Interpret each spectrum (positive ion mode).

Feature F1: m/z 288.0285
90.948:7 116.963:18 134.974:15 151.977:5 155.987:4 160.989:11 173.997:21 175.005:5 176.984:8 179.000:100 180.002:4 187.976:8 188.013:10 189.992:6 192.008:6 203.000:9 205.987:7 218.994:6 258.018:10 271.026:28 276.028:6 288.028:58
Probably not a sample metabolite as such: iron adduct ion, FeC10H16O6+. Retention time: 119 s.

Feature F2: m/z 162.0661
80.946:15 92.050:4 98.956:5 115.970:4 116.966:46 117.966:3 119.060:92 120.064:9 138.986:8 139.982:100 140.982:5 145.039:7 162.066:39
Likely formula C8H7N3O ([M+H]+, ion C8H8N3O+). Some main peaks are unassigned, so the spectrum may be mixed. Retention time: 120 s.

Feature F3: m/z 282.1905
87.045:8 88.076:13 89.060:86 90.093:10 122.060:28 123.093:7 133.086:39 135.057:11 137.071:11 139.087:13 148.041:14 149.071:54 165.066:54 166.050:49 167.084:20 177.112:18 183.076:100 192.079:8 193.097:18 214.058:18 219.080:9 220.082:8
Tentative composition C12H28NO6+. The call may need more than this one scan. Some main peaks are unassigned, so the spectrum may be mixed. Retention time: 121 s.

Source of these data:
Sample origin: Homo sapiens
Instrument: Q Exactive
Preparation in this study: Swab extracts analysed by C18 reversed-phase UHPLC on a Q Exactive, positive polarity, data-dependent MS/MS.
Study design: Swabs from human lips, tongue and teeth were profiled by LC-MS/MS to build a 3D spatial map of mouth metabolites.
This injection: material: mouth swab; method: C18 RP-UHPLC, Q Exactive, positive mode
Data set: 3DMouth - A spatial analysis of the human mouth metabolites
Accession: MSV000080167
